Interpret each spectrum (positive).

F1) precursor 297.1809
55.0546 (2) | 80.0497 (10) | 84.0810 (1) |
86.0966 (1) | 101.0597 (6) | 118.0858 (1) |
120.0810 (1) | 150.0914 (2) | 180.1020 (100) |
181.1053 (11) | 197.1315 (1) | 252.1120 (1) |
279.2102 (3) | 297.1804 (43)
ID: Best ion formula, uncertain: C15H25N2O4+. This scan alone may not settle the call. It comes off at 1.9 min.
Peak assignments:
  80.0497: C5H6N+
  101.0597: C5H9O2+
  180.1020: C10H14NO2+
  297.1804: precursor

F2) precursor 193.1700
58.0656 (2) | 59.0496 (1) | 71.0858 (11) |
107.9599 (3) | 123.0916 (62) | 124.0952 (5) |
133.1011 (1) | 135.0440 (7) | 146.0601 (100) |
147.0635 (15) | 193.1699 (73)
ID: Ion formula C12H21N2+; adduct and structure open. It comes off at 2.0 min.

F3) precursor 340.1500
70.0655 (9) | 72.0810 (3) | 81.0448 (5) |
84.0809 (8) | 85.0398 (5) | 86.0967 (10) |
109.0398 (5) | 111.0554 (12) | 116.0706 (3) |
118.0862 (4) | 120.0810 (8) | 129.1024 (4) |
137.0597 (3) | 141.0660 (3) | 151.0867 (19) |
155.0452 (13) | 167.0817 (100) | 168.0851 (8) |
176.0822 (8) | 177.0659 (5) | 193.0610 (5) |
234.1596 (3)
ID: Likely formula C15H21N3O6 ([M+H]+, ion C15H22N3O6+). It comes off at 2.0 min.
Peak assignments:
  70.0655: C4H8N+
  81.0448: C4H5N2+
  84.0809: C5H10N+
  85.0398: C3H5N2O+
  86.0967: C5H12N+
  109.0398: C5H5N2O+
  111.0554: C5H7N2O+
  120.0810: C8H10N+
  151.0867: C8H11N2O+
  155.0452: C6H7N2O3+
  167.0817: C8H11N2O2+
  176.0822: C9H10N3O+
  177.0659: C9H9N2O2+
  193.0610: C9H9N2O3+

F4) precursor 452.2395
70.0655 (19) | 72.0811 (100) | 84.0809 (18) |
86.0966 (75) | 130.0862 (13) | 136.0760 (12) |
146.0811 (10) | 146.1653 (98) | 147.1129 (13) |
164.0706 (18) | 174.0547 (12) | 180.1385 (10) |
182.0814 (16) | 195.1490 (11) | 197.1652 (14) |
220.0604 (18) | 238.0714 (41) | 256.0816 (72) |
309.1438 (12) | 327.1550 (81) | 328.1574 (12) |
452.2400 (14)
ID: Small ions: 146.1653 C7H20N3+, 146.0811 C6H12NO3+, 86.0966 C5H12N+, 84.0809 C5H10N+, 72.0811 C4H10N+, 70.0655 C4H8N+. Commonly read as 86.0966 (leucine or isoleucine immonium), 84.0809 (lysine or pipecolate immonium), 70.0655 (proline immonium), though other structures fit. Tentative formulas, best first: C22H34N3O7+, score 0.48. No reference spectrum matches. It comes off at 2.0 min.

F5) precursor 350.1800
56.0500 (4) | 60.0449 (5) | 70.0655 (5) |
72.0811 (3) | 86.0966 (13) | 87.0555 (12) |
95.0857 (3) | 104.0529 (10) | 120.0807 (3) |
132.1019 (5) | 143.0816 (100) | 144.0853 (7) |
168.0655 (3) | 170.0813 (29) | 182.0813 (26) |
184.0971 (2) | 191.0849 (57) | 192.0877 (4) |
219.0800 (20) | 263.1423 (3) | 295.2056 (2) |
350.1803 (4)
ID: Small ions: 87.0555 C3H7N2O+, 86.0966 C5H12N+, 60.0449 C2H6NO+. Formula: undetermined. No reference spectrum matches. It comes off at 2.0 min.

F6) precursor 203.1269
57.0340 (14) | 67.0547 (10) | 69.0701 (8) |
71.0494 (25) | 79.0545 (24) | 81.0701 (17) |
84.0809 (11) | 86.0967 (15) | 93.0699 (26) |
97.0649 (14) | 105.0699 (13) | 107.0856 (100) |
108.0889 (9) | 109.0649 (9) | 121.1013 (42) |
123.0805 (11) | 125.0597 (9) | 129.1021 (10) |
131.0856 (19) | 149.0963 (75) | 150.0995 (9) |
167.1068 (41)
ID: Precursor loses 2 H2O to 167.1068, 3 H2O to 149.0963. Small ions: 86.0967 C5H12N+, 84.0809 C5H10N+, 81.0701 C6H9+, 69.0701 C5H9+, 67.0547 C5H7+, 57.0340 C3H5O+. Formula: undetermined. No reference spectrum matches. It comes off at 2.0 min.

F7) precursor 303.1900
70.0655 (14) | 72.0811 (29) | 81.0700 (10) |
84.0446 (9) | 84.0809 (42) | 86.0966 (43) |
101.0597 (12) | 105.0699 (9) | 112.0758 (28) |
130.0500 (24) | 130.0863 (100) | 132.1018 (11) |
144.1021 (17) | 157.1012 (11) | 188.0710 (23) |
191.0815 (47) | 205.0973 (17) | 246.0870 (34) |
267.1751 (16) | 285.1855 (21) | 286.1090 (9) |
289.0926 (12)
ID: Small ions: 157.1012 C12H13+, 130.0500 C5H8NO3+, 105.0699 C8H9+, 86.0966 C5H12N+, 84.0809 C5H10N+, 84.0446 C4H6NO+, 81.0700 C6H9+, 72.0811 C4H10N+, 70.0655 C4H8N+. Commonly read as 86.0966 (leucine or isoleucine immonium), 84.0809 (lysine or pipecolate immonium), though other structures fit. Formula: undetermined. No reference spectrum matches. It comes off at 2.0 min.

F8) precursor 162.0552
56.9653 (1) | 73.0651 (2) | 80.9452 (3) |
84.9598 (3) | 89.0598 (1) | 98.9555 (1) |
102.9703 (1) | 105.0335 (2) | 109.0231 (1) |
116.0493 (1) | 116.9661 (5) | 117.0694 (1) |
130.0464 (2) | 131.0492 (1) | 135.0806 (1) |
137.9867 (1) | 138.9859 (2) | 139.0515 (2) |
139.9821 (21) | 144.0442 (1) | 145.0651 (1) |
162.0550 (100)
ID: Best ion formula, uncertain: C9H8NO2+. This scan alone may not settle the call. It comes off at 2.0 min.

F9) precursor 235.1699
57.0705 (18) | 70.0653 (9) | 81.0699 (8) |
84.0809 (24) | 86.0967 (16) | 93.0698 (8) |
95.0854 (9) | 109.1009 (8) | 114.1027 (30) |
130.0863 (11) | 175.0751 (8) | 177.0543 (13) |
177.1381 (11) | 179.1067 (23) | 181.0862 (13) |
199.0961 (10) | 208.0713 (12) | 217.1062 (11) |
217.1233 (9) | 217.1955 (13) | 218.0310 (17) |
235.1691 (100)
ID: Precursor loses C4H8 to 179.1067. Small ions: 109.1009 C8H13+, 95.0854 C7H11+, 93.0698 C7H9+, 86.0967 C5H12N+, 84.0809 C5H10N+, 81.0699 C6H9+, 70.0653 C4H8N+, 57.0705 C4H9+. Commonly read as 86.0967 (leucine or isoleucine immonium), 84.0809 (lysine or pipecolate immonium), 70.0653 (proline immonium), though other structures fit. Formula: undetermined. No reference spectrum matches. It comes off at 2.0 min.

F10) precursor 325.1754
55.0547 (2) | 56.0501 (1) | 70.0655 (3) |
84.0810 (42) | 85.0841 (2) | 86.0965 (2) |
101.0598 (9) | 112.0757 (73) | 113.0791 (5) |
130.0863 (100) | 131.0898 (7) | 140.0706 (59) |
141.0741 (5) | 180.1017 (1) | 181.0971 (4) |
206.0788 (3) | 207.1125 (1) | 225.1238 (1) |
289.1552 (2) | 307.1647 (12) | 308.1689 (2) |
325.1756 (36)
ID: Best ion formula, uncertain: C16H25N2O5+. It comes off at 2.0 min.
Peak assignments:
  84.0810: C5H10N+
  101.0598: C5H9O2+
  112.0757: C6H10NO+
  130.0863: C6H12NO2+
  140.0706: C7H10NO2+
  307.1647: C16H23N2O4+
  325.1756: precursor

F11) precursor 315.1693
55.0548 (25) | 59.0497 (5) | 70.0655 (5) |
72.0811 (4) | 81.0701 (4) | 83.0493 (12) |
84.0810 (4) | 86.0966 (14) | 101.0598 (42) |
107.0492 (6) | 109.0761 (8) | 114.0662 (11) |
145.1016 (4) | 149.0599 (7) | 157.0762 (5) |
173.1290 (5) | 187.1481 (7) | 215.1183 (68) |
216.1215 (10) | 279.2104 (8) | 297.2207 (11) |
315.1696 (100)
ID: Small ions: 145.1016 C11H13+, 109.0761 C6H9N2+, 86.0966 C5H12N+, 84.0810 C5H10N+, 81.0701 C6H9+, 72.0811 C4H10N+, 70.0655 C4H8N+, 59.0497 C3H7O+, 55.0548 C4H7+. Commonly read as 86.0966 (leucine or isoleucine immonium), though other structures fit. Tentative formulas, best first: C18H23N2O3+, score 0.11. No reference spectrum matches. It comes off at 2.0 min.

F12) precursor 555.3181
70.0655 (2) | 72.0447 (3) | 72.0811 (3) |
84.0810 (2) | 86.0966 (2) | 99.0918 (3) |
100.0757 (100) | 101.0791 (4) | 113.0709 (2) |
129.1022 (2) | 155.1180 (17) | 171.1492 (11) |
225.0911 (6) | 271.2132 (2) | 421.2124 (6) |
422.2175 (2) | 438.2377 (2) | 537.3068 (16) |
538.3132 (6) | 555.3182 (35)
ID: Best ion formula, uncertain: C30H43N4O6+. This scan alone may not settle the call. It comes off at 2.0 min.
Peak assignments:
  100.0757: C5H10NO+
  155.1180: C8H15N2O+
  171.1492: C9H19N2O+
  225.0911: C15H13O2+
  421.2124: C25H29N2O4+
  537.3068: C30H41N4O5+
  555.3182: precursor

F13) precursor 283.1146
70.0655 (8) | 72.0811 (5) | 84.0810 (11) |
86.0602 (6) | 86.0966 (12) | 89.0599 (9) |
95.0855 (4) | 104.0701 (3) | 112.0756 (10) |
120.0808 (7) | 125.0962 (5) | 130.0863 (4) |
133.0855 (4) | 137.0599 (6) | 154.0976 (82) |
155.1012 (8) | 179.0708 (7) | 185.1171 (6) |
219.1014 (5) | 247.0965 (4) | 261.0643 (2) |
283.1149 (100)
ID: Small ions: 120.0808 C8H10N+, 95.0855 C7H11+, 89.0599 C4H9O2+, 86.0602 C4H8NO+, 72.0811 C4H10N+, 70.0655 C4H8N+. Formula: undetermined. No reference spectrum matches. It comes off at 2.0 min.

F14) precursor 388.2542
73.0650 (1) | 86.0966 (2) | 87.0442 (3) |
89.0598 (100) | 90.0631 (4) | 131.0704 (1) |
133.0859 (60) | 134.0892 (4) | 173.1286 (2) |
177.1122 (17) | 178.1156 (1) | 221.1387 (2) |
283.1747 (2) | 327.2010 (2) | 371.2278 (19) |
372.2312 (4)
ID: Likely Octaethylene glycol, OCCOCCOCCOCCOCCOCCOCCOCCO (C16H34O9, [M+NH4]+). It comes off at 2.0 min.
Peak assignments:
  89.0598: C4H9O2+
  133.0859: C6H13O3+
  177.1122: C8H17O4+
  371.2278: C16H35O9+
Candidates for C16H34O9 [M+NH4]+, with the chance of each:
  Octaethylene glycol, OCCOCCOCCOCCOCCOCCOCCOCCO 0.90
  other 0.10

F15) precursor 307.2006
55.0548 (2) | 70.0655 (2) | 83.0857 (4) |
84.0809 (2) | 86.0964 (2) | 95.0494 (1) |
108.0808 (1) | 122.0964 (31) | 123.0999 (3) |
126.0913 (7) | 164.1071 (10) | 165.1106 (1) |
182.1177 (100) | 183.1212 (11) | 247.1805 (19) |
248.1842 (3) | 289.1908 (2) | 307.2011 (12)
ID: Best ion formula, uncertain: C17H27N2O3+. It comes off at 2.0 min.
Peak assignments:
  83.0857: C6H11+
  122.0964: C8H12N+
  126.0913: C7H12NO+
  164.1071: C10H14NO+
  182.1177: C10H16NO2+
  247.1805: C15H23N2O+
  307.2011: precursor

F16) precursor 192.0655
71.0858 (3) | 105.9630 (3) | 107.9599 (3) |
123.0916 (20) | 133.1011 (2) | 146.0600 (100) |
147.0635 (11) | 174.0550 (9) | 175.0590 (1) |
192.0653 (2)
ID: Likely formula C10H9NO3 ([M+H]+, ion C10H10NO3+). This scan alone may not settle the call. It comes off at 2.0 min.
Peak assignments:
  146.0600: C9H8NO+
  174.0550: C10H8NO2+
  192.0653: precursor
Candidates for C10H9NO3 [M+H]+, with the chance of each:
  5-hydroxyindole-3-acetic acid, O=C(O)Cc1c[nH]c2ccc(O)cc12 0.24
  5-oxo-4,6-dihydro-1H-quinoline-2-carboxylic acid, O=C(O)C1=CCC2=C(C=CCC2=O)N1 0.04
  other 0.72

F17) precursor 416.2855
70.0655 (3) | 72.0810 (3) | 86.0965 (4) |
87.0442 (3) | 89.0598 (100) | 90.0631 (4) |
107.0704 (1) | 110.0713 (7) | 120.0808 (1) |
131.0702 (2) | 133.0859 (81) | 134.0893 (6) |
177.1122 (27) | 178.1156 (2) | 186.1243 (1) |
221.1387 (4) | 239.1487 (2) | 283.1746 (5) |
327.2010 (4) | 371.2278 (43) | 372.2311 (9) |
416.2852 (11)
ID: Likely formula C18H38O9 ([M+NH4]+, ion C18H42NO9+). It comes off at 2.0 min.
Peak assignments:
  89.0598: C4H9O2+
  133.0859: C6H13O3+
  177.1122: C8H17O4+
  221.1387: C10H21O5+
  283.1746: C12H27O7+
  371.2278: C16H35O9+
  416.2852: precursor
Candidates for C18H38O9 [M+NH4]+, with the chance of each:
  3,6,9,12,15,18,21,24-octaoxahexacosan-1-ol, CCOCCOCCOCCOCCOCCOCCOCCOCCO 0.41
  other 0.59

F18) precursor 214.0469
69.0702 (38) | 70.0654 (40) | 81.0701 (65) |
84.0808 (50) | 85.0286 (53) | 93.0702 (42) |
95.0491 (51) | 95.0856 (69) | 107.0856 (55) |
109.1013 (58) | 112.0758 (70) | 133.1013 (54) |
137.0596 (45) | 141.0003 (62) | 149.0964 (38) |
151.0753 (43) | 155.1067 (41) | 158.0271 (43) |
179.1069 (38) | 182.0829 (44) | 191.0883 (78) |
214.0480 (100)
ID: Best ion formula, uncertain: C10H9NNaO3+. This scan alone may not settle the call. Some main peaks are unassigned, so the spectrum may be mixed. It comes off at 2.0 min.

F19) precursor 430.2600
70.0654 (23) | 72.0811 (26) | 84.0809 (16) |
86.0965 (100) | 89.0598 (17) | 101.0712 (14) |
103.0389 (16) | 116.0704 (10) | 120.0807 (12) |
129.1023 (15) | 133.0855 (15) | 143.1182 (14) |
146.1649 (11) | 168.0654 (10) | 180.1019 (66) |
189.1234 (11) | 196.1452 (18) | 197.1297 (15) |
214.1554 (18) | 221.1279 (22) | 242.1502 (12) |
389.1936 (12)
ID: Small ions: 146.1649 C7H20N3+, 120.0807 C8H10N+, 116.0704 C5H10NO2+, 103.0389 C4H7O3+, 101.0712 C4H9N2O+, 89.0598 C4H9O2+, 86.0965 C5H12N+, 84.0809 C5H10N+, 72.0811 C4H10N+, 70.0654 C4H8N+. Commonly read as 89.0598 (polyethylene glycol unit), 86.0965 (leucine or isoleucine immonium), 84.0809 (lysine or pipecolate immonium), though other structures fit. Formula: undetermined. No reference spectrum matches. It comes off at 2.0 min.

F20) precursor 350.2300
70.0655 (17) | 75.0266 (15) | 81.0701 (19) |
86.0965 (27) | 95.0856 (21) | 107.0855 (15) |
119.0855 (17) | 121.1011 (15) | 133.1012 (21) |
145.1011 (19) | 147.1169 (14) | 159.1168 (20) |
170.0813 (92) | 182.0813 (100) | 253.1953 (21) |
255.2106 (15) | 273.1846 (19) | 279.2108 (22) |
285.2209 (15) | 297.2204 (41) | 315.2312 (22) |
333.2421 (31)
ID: Best ion formula, uncertain: C20H32NO4+. It comes off at 2.1 min.
Peak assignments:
  70.0655: C4H8N+
  81.0701: C6H9+
  86.0965: C5H12N+
  95.0856: C7H11+
  107.0855: C8H11+
  119.0855: C9H11+
  133.1012: C10H13+
  145.1011: C11H13+
  147.1169: C11H15+
  159.1168: C12H15+
  170.0813: C8H12NO3+
  182.0813: C9H12NO3+
  253.1953: C19H25+
  255.2106: C19H27+
  273.1846: C18H25O2+

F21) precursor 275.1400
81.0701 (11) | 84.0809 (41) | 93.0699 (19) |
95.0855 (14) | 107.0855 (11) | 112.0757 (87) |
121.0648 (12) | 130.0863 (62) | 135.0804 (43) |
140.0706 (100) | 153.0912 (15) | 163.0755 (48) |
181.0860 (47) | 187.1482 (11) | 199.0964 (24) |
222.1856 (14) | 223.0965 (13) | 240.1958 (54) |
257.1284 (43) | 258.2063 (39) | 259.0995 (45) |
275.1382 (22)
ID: Precursor loses H2O to 257.1284. Tentative formulas, best first: C15H19N2O3+, score 0.71. Top candidate: [M+H]+ of C15H18N2O3. Under C15H19N2O3+: assigned ions: 257.1284 C15H17N2O2+, 187.1482 C14H19+, 181.0860 C10H13O3+, 163.0755 C10H11O2+, 153.0912 C9H13O2+, 140.0706 C7H10NO2+, 135.0804 C9H11O+, 130.0863 C6H12NO2+, 121.0648 C8H9O+, 112.0757 C6H10NO+, 107.0855 C8H11+, 95.0855 C7H11+, 93.0699 C7H9+, 84.0809 C5H10N+, 81.0701 C6H9+. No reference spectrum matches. It comes off at 2.1 min.

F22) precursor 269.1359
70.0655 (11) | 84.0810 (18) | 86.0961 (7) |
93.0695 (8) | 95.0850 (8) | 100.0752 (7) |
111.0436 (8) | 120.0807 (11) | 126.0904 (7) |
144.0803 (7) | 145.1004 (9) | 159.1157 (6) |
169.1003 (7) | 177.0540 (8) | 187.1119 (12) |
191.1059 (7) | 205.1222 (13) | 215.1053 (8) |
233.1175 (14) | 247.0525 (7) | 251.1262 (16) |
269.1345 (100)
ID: Precursor loses H2O to 251.1262, 3 H2O to 215.1053. Small ions: 144.0803 C10H10N+, 120.0807 C8H10N+, 95.0850 C7H11+, 93.0695 C7H9+, 86.0961 C5H12N+, 84.0810 C5H10N+, 70.0655 C4H8N+. Commonly read as 120.0807 (phenylalanine immonium), 86.0961 (leucine or isoleucine immonium), 84.0810 (lysine or pipecolate immonium), though other structures fit. Formula: undetermined. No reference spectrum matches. It comes off at 2.1 min.

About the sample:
Source: Rattus norvegicus
Instrument: Q Exactive
Study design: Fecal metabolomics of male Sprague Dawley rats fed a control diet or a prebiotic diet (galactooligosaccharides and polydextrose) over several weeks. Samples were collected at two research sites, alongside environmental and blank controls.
Material: feces
Title: ONR RatStudy
